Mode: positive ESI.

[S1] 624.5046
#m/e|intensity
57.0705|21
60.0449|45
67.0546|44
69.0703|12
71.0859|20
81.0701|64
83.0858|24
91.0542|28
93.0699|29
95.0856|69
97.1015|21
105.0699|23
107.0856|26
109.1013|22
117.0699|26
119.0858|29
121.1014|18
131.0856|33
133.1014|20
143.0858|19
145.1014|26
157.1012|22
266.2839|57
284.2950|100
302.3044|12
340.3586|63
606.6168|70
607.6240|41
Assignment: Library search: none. No formula scored well. Small ions: 157.1012 C12H13+, 145.1014 C11H13+, 143.0858 C11H11+, 133.1014 C10H13+, 131.0856 C10H11+, 121.1014 C9H13+, 119.0858 C9H11+, 117.0699 C9H9+, 109.1013 C8H13+, 107.0856 C8H11+, 105.0699 C8H9+, 97.1015 C7H13+, 95.0856 C7H11+, 93.0699 C7H9+, 91.0542 C7H7+, 83.0858 C6H11+, 81.0701 C6H9+, 71.0859 C5H11+, 69.0703 C5H9+, 67.0546 C5H7+, 60.0449 C2H6NO+, 57.0705 C4H9+. Often a marker: 91.0542 (benzyl or tropylium); isomers are possible. It comes off at 6.2 min.

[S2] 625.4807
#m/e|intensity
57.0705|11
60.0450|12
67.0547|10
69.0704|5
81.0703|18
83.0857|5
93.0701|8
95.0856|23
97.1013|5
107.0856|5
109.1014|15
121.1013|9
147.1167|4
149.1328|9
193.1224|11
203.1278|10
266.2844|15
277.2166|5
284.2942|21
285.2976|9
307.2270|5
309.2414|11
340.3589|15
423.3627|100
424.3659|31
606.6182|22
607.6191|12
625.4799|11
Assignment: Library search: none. No formula scored well. Small ions: 149.1328 C11H17+, 121.1013 C9H13+, 109.1014 C8H13+, 95.0856 C7H11+, 93.0701 C7H9+, 81.0703 C6H9+, 69.0704 C5H9+, 67.0547 C5H7+, 60.0450 C2H6NO+, 57.0705 C4H9+. It comes off at 6.4 min.

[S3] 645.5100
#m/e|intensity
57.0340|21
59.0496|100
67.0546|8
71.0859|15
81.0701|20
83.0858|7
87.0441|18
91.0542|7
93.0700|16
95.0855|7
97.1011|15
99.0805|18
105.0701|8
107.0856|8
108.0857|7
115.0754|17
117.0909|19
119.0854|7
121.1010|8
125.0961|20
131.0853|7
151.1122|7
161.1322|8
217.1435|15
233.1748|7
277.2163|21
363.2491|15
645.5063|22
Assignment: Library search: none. Ranked ion formulas (unconfirmed): C40H69O6+ (score 0.49, explains 92%). Small ions: 161.1322 C12H17+, 131.0853 C10H11+, 121.1010 C9H13+, 119.0854 C9H11+, 107.0856 C8H11+, 105.0701 C8H9+, 97.1011 C7H13+, 95.0855 C7H11+, 93.0700 C7H9+, 91.0542 C7H7+, 87.0441 C4H7O2+, 83.0858 C6H11+, 81.0701 C6H9+, 71.0859 C5H11+, 67.0546 C5H7+, 59.0496 C3H7O+, 57.0340 C3H5O+. It comes off at 6.5 min.

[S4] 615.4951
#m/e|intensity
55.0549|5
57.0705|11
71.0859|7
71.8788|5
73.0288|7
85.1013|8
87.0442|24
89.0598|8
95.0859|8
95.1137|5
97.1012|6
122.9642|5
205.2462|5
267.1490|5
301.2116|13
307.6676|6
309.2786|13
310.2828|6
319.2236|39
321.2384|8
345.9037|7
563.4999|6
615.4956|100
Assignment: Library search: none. Ranked ion formulas (unconfirmed): C34H67N2O7+ (score 0.15, explains 80%). Small ions: 97.1012 C7H13+, 95.0859 C7H11+, 89.0598 C4H9O2+, 87.0442 C4H7O2+, 85.1013 C6H13+, 73.0288 C3H5O2+, 71.0859 C5H11+, 57.0705 C4H9+, 55.0549 C4H7+. Often a marker: 89.0598 (polyethylene glycol unit); isomers are possible. It comes off at 6.6 min.

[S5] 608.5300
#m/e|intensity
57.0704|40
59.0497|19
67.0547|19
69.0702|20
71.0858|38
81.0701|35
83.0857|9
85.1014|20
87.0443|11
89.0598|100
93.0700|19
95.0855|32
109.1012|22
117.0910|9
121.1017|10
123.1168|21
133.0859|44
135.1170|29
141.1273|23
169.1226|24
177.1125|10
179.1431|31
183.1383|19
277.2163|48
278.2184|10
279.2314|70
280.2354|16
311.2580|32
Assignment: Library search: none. No formula scored well. Small ions: 135.1170 C10H15+, 123.1168 C9H15+, 121.1017 C9H13+, 109.1012 C8H13+, 95.0855 C7H11+, 93.0700 C7H9+, 89.0598 C4H9O2+, 87.0443 C4H7O2+, 85.1014 C6H13+, 83.0857 C6H11+, 81.0701 C6H9+, 71.0858 C5H11+, 69.0702 C5H9+, 67.0547 C5H7+, 59.0497 C3H7O+, 57.0704 C4H9+. Often a marker: 89.0598 (polyethylene glycol unit); isomers are possible. It comes off at 6.6 min.

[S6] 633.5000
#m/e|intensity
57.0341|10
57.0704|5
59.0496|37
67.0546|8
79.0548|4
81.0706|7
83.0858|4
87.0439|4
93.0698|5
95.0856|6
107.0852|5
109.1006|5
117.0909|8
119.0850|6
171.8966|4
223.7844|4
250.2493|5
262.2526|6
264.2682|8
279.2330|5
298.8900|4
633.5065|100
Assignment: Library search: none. No formula scored well. Small ions: 119.0850 C9H11+, 109.1006 C8H13+, 107.0852 C8H11+, 95.0856 C7H11+, 93.0698 C7H9+, 87.0439 C4H7O2+, 83.0858 C6H11+, 81.0706 C6H9+, 79.0548 C6H7+, 67.0546 C5H7+, 59.0496 C3H7O+, 57.0704 C4H9+, 57.0341 C3H5O+. It comes off at 6.7 min.

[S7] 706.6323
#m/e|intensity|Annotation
50.9591|3|
59.0497|17|C3H7O+
65.8955|3|
93.0701|5|C7H9+
109.1013|4|C8H13+
462.2839|4|
464.6578|4|
475.3583|4|
706.6317|100|C42H85NNaO5+ precursor
Assignment: Likely the lipid Cer 42:0;O4 (C42H85NO5, [M+Na]+). This ion alone may not settle the call. (p = 0.89). It comes off at 6.7 min.

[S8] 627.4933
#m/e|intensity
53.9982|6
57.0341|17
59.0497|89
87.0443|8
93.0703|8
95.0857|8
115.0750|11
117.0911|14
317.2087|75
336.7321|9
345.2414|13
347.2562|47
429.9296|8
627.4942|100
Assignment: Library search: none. Ranked ion formulas (unconfirmed): C35H67N2O7+ (score 0.45, explains 83%). Small ions: 95.0857 C7H11+, 93.0703 C7H9+, 87.0443 C4H7O2+, 59.0497 C3H7O+, 57.0341 C3H5O+. It comes off at 6.9 min.

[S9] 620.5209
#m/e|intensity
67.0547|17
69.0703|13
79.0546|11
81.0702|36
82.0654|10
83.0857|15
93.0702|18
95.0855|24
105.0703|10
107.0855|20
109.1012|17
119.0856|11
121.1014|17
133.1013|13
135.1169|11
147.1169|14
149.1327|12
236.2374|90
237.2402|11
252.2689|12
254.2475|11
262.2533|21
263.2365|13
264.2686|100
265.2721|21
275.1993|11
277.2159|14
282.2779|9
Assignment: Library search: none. Ranked ion formulas (unconfirmed): C38H70NO5+ (score 0.24, explains 95%). Small ions: 149.1327 C11H17+, 147.1169 C11H15+, 135.1169 C10H15+, 133.1013 C10H13+, 121.1014 C9H13+, 119.0856 C9H11+, 109.1012 C8H13+, 107.0855 C8H11+, 105.0703 C8H9+, 95.0855 C7H11+, 93.0702 C7H9+, 83.0857 C6H11+, 82.0654 C5H8N+, 81.0702 C6H9+, 79.0546 C6H7+, 69.0703 C5H9+, 67.0547 C5H7+. It comes off at 6.9 min.

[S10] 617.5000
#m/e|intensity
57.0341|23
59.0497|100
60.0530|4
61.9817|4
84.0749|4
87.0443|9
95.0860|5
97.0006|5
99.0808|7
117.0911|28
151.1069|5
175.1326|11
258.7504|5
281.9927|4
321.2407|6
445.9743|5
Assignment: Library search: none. Ranked ion formulas (unconfirmed): C35H69O8+ (score 0.55, explains 66%). Top candidate: [M+H]+ of C35H68O8. Assuming C35H69O8+: peaks explained: 321.2407 C20H33O3+, 175.1326 C9H19O3+, 117.0911 C6H13O2+, 99.0808 C6H11O+, 95.0860 C7H11+, 87.0443 C4H7O2+, 59.0497 C3H7O+, 57.0341 C3H5O+. It comes off at 6.9 min.

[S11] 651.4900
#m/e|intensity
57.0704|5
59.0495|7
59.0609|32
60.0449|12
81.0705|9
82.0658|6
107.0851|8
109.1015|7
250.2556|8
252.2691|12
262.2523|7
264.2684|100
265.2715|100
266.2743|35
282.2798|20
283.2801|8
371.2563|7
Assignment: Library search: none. No formula scored well. Small ions: 109.1015 C8H13+, 107.0851 C8H11+, 82.0658 C5H8N+, 81.0705 C6H9+, 60.0449 C2H6NO+, 59.0609 C2H7N2+, 59.0495 C3H7O+, 57.0704 C4H9+. It comes off at 7.0 min.

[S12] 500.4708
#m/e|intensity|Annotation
57.0704|19|C4H9+
69.0702|29|C5H9+
71.0859|14|C5H11+
81.0701|23|C6H9+
83.0858|28|C6H11+
90.9767|35|
93.0699|11|C7H9+
95.0856|32|C7H11+
97.0647|10|C6H9O+
97.1013|28|C7H13+
101.0710|13|
107.0855|14|C8H11+
109.1011|12|C8H13+
111.1170|23|C8H15+
121.1009|27|C9H13+
123.1167|10|C9H15+
135.1169|39|C10H15+
149.1327|30|C11H17+
158.9639|17|
163.1478|14|C12H19+
173.1535|19|C10H21O2+
177.1641|13|C13H21+
226.9511|25|
247.2418|58|C18H31+
248.2448|11|
265.2523|72|C18H33O+
311.2939|100|C20H39O2+
312.2967|21|
Assignment: Tentative composition C30H62NO4+. This ion alone may not settle the call. (p = 0.55). It comes off at 7.1 min.

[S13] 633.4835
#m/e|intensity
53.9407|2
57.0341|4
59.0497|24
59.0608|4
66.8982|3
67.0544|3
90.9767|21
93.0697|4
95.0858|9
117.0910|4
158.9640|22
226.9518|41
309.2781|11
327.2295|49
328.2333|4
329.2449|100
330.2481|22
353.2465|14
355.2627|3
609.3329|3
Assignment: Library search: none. No formula scored well. Small ions: 95.0858 C7H11+, 59.0497 C3H7O+. It comes off at 7.3 min.

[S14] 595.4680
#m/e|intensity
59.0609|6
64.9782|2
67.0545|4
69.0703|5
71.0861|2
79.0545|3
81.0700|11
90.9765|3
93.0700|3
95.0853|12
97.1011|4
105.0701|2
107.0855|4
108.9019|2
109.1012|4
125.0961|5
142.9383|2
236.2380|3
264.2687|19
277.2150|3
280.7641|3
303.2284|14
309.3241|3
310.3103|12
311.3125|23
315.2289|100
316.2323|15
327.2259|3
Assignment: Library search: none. No formula scored well. Small ions: 95.0853 C7H11+, 81.0700 C6H9+, 59.0609 C2H7N2+. It comes off at 7.3 min.

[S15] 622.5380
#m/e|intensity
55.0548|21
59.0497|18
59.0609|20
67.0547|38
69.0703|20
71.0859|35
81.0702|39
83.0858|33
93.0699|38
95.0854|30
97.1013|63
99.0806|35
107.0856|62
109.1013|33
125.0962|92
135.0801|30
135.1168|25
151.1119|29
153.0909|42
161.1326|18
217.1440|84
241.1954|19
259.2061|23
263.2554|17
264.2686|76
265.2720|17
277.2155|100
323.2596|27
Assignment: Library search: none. Ranked ion formulas (unconfirmed): C38H72NO5+ (score 0.49, explains 100%). Small ions: 161.1326 C12H17+, 135.1168 C10H15+, 109.1013 C8H13+, 107.0856 C8H11+, 97.1013 C7H13+, 95.0854 C7H11+, 93.0699 C7H9+, 83.0858 C6H11+, 81.0702 C6H9+, 71.0859 C5H11+, 69.0703 C5H9+, 67.0547 C5H7+, 59.0609 C2H7N2+, 59.0497 C3H7O+, 55.0548 C4H7+. It comes off at 7.3 min.

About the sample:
Organism: Homo sapiens
Mass spectrometer: Q Exactive
Study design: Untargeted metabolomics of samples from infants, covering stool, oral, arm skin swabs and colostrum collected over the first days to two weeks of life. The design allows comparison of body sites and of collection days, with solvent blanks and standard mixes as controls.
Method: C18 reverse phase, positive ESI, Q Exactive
Extract: ethanol-water (9:1)
Material: feces
Time: day 8
Keywords: SEED, untargeted metabolomics, fecal
